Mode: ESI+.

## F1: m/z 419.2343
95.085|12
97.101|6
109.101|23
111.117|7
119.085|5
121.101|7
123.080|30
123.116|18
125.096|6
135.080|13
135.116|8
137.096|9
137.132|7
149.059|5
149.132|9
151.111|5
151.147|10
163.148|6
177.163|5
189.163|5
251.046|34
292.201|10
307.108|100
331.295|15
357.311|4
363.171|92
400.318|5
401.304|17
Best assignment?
C24H36O4P+; most likely C24H35O4P as [M+H]+. No structure assigned. Estimated probability 0.87. RT = 19.6 min.
Peaks:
95.085 = C7H11+
97.101 = C7H13+
109.101 = C8H13+
111.117 = C8H15+
119.085 = C9H11+
121.101 = C9H13+
123.080 = C8H11O+
123.116 = C9H15+
125.096 = C8H13O+
135.080 = C9H11O+
135.116 = C10H15+
137.096 = C9H13O+
137.132 = C10H17+
149.132 = C11H17+
151.111 = C10H15O+
151.147 = C11H19+
163.148 = C12H19+
177.163 = C13H21+
189.163 = C14H21+
251.046 = C12H12O4P+ loss of C12H24
307.108 = C16H20O4P+ loss of C8H16
363.171 = C20H28O4P+ loss of C4H8

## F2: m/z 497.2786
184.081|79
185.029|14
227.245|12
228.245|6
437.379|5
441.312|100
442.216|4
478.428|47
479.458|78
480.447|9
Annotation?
Tentative composition C28H43NaO4P+. This ion alone may not settle the call. Some main peaks are unassigned, so the spectrum may be mixed. RT = 19.6 min

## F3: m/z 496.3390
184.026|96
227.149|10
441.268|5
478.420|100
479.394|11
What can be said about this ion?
Ion formula C24H51NO7P+; adduct and structure open. A better scan would help confirm this. Some main peaks are unassigned, so the spectrum may be mixed. RT = 19.7 min

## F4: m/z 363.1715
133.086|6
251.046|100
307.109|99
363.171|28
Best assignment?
C20H28O4P+; most likely C20H27O4P as [M+H]+. No structure assigned. Estimated probability 0.72. RT = 19.7 min.
Peaks:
251.046 = C12H12O4P+ loss of C8H16
307.109 = C16H20O4P+ loss of C4H8
363.171 = C20H28O4P+ (precursor)
Possible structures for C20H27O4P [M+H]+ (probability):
bis(4-tert-butylphenyl) hydrogen phosphate, CC(C)(C)c1ccc(OP(=O)(O)Oc2ccc(C(C)(C)C)cc2)cc1 (28%)
bis(2-tert-butylphenyl) hydrogen phosphate, CC(C)(C)c1ccccc1OP(=O)(O)Oc1ccccc1C(C)(C)C (8%)
other (64%)

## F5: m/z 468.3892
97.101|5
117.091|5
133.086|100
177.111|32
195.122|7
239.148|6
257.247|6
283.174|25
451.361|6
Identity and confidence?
[M+NH4]+ of C24H50O7; a weak lead is Hexaethylene glycol monododecyl ether, CCCCCCCCCCCCOCCOCCOCCOCCOCCOCCO or something close to it. Likely class: Organooxygen compounds. Estimated probability 0.52. RT = 19.8 min.
Peaks:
97.101 = C7H13+
117.091 = C6H13O2+
195.122 = C8H19O5+
239.148 = C10H23O6+
257.247 = C16H33O2+
283.174 = C12H27O7+ loss of C12H27N
451.361 = C24H51O7+ loss of NH3
Possible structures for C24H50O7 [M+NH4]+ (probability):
Hexaethylene glycol monododecyl ether, CCCCCCCCCCCCOCCOCCOCCOCCOCCOCCO (34%)
other (66%)

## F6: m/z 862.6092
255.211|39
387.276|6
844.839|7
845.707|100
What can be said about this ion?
Tentative composition C42H88NO16+. A better scan would help confirm this. Some main peaks are unassigned, so the spectrum may be mixed. RT = 19.9 min

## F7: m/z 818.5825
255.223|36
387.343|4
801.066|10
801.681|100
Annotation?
Ion formula C40H84NO15+; adduct and structure open. A better scan would help confirm this. Some main peaks are unassigned, so the spectrum may be mixed. RT = 20.0 min

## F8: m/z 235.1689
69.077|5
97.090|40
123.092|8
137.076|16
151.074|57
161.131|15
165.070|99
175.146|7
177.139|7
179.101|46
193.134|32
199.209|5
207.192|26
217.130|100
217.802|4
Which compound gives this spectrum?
Tentative composition C15H23O2+. Some main peaks are unassigned, so the spectrum may be mixed. RT = 20.0 min

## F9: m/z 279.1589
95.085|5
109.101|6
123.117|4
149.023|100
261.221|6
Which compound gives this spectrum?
C16H23O4+; most likely C16H22O4 as [M+H]+. No structure assigned. Estimated probability 0.95. RT = 20.1 min.
Peaks:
95.085 = C7H11+ loss of C9H12O4
109.101 = C8H13+ loss of C8H10O4
123.117 = C9H15+ loss of C7H8O4
149.023 = C8H5O3+ loss of C8H18O
Possible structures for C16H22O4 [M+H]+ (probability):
Dibutyl phthalate, CCCCOC(=O)c1ccccc1C(=O)OCCCC (30%)
Diisobutyl phthalate, CC(C)COC(=O)c1ccccc1C(=O)OCC(C)C (7%)
MEHP, CCCCC(CC)COC(=O)c1ccccc1C(=O)O (5%)
other (58%)

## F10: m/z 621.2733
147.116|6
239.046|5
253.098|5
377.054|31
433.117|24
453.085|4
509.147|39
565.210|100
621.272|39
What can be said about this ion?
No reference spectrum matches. Formula: undetermined. Losses from the precursor: C4H8 to 565.210. By mass alone: 147.116 C11H15+. RT = 20.1 min

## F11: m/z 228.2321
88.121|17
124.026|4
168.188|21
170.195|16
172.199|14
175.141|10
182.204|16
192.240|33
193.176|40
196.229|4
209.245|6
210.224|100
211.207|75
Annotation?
Tentative composition C14H30NO+. RT = 20.2 min

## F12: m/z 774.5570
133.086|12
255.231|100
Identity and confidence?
[M+NH4]+ of C38H76O14; a weak lead is CCCCCCCCCCCCCC(=O)OCCOCCOCCOCCOCCOCCOCCOCCOCCOCCOCCOCCO or something close to it. Estimated probability 0.51. RT = 20.2 min.
Peaks:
133.086 = C6H13O3+
255.231 = C16H31O2+
Possible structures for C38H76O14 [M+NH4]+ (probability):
CCCCCCCCCCCCCC(=O)OCCOCCOCCOCCOCCOCCOCCOCCOCCOCCOCCOCCO (33%)
other (67%)

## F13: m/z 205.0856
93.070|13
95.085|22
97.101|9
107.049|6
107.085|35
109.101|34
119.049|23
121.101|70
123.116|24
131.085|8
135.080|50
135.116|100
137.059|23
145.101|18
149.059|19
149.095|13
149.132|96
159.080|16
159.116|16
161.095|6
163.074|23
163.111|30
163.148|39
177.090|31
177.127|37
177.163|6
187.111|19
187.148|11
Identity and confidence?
Ion formula C12H13O3+; adduct and structure open. RT = 20.3 min

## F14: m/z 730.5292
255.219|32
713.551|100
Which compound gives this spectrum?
Ion formula C36H76NO13+; adduct and structure open. A better scan would help confirm this. Some main peaks are unassigned, so the spectrum may be mixed. RT = 20.4 min

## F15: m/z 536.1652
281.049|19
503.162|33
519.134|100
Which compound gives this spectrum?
Reads as siloxane background ion. A better scan would help confirm this. Estimated probability 0.93. RT = 20.5 min

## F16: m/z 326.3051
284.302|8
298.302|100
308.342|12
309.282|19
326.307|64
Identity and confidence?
Tentative composition C20H40NO2+. Some main peaks are unassigned, so the spectrum may be mixed. RT = 20.7 min

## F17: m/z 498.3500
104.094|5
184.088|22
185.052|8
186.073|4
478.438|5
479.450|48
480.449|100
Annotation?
Tentative composition C24H51NO7P+. What was isolated is the M+2 isotope of that ion. RT = 20.8 min

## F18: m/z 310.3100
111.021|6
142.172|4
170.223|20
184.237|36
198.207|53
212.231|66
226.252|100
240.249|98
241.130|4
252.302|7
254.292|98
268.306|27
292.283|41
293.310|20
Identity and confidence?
Tentative composition C20H40NO+. Some main peaks are unassigned, so the spectrum may be mixed. RT = 21.0 min

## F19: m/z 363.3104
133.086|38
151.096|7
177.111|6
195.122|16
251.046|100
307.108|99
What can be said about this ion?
Tentative composition C20H43O5+. Some main peaks are unassigned, so the spectrum may be mixed. RT = 21.0 min

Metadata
Sample origin: Homo sapiens
Instrument: LTQ Orbitrap Velos
Method: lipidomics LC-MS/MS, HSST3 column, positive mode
Time: 48 h
Material: primary lung fibroblasts
Treatment: icMERS-CoV infection
Study: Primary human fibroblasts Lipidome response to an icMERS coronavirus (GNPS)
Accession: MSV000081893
